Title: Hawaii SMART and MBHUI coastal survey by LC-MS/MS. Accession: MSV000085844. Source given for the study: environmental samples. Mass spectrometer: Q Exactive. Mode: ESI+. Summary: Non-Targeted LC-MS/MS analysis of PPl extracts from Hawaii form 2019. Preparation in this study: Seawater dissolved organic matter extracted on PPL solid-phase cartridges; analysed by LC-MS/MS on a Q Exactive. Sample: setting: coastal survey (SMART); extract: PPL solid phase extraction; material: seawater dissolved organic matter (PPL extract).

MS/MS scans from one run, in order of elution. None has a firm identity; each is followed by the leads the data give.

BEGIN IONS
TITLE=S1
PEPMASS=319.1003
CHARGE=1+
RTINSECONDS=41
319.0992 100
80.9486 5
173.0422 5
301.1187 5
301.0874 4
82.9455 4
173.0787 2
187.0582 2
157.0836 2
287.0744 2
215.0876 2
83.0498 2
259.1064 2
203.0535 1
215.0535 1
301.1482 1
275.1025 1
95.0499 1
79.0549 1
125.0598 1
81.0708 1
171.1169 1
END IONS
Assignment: Ion formula probably C11H20NaO9+.

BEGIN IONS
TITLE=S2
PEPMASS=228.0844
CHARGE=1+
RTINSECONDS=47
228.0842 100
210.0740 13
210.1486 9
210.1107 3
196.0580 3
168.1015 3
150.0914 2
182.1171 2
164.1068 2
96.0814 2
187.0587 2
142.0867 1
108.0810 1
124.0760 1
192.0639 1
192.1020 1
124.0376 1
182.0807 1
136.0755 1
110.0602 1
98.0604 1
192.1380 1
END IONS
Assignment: C8H15NNaO5+; most likely C8H15NO5 as [M+Na]+. No structure assigned.

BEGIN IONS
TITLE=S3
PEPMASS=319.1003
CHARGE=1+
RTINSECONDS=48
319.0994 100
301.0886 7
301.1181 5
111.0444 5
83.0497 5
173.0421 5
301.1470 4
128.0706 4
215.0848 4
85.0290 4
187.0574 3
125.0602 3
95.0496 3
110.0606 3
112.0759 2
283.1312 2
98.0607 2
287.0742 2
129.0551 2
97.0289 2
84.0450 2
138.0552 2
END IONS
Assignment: Ion formula probably C11H20NaO9+. A better scan would help confirm this.

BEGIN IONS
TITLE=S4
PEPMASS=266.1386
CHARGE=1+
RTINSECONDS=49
266.1396 100 C14H20NO4+ (precursor)
248.0905 6
248.1315 3
206.1176 3 C12H16NO2+ (C2H4O2 lost)
220.0973 3 C12H14NO3+ (C2H6O lost)
138.1278 2 C9H16N+
194.1174 2 C11H16NO2+ (C3H4O2 lost)
220.1317 2
97.0288 2 C5H5O2+
180.1008 2
204.1024 1 C12H14NO2+ (C2H6O2 lost)
178.0863 1 C10H12NO2+ (C4H8O2 lost)
164.1438 1 C11H18N+
248.1650 1
198.1126 1 C10H16NO3+ (C4H4O lost)
202.0868 1 C12H12NO2+ (C2H8O2 lost)
248.1075 1
125.0235 1 C6H5O3+
111.0445 1 C6H7O2+
99.0443 1 C5H7O2+
136.0757 1 C8H10NO+
128.0707 1 C6H10NO2+
END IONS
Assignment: Composition C14H20NO4+; not identified further.

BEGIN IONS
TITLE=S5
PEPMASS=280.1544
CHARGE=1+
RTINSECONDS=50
280.1552 100 C15H22NO4+ (precursor)
262.1079 4
83.0498 2 C5H7O+
234.1133 2 C13H16NO3+ (C2H6O lost)
111.0447 2 C6H7O2+
220.1339 2 C13H18NO2+ (C2H4O2 lost)
85.0290 2 C4H5O2+
218.1179 2 C13H16NO2+ (C2H6O2 lost)
152.0710 1 C8H10NO2+
234.1505 1 C14H20NO2+ (CH2O2 lost)
150.0917 1 C9H12NO+
194.1179 1 C11H16NO2+ (C4H6O2 lost)
176.1070 1 C11H14NO+
262.1482 1
263.1031 1
101.0600 1 C5H9O2+
126.0553 1 C6H8NO2+
86.0606 1 C4H8NO+
97.0288 1 C5H5O2+
84.0447 1 C4H6NO+
153.0553 1 C8H9O3+
234.0761 1
END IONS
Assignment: Composition C15H22NO4+; not identified further. A better scan would help confirm this.

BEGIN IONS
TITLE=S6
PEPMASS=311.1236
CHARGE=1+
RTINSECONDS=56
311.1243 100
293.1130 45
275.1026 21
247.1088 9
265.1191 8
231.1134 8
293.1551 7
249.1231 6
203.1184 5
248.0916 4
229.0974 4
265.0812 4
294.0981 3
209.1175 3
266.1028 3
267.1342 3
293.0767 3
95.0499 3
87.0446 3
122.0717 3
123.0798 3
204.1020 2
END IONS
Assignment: C14H19N2O6+; most likely C14H18N2O6 as [M+H]+. No structure assigned.

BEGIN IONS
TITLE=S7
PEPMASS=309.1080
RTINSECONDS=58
309.1087 100 C14H17N2O6+ (precursor)
291.0979 36 C14H15N2O5+ (H2O lost)
273.0873 22 C14H13N2O4+ (2 H2O lost)
291.1344 19
263.1028 9 C13H15N2O4+ (CH2O2 lost)
85.0290 7 C4H5O2+
245.0935 6 C13H13N2O3+ (CH2O2 + H2O lost)
265.1180 6
247.1084 5 C13H15N2O3+ (CH2O3 lost)
111.0441 4 C6H7O2+
292.0825 4 C14H14NO6+ (NH3 lost)
87.0447 4 C4H7O2+
263.1386 4
255.0770 4 C14H11N2O3+ (3 H2O lost)
97.0289 3 C5H5O2+
95.0498 3 C6H7O+
273.1219 3
220.0969 3 C12H14NO3+ (C2H3NO3 lost)
83.0497 3 C5H7O+
127.0392 3 C6H7O3+
99.0447 3 C5H7O2+
125.0598 3 C7H9O2+
END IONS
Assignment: C14H17N2O6+; most likely C14H16N2O6 as [M+H]+. No structure assigned.

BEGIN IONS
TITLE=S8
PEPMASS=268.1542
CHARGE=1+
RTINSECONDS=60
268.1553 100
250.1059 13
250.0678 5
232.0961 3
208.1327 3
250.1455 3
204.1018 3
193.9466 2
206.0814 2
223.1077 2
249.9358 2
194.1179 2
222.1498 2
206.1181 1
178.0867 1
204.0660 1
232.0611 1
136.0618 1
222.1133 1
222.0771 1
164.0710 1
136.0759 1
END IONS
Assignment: Composition C14H22NO4+; not identified further.
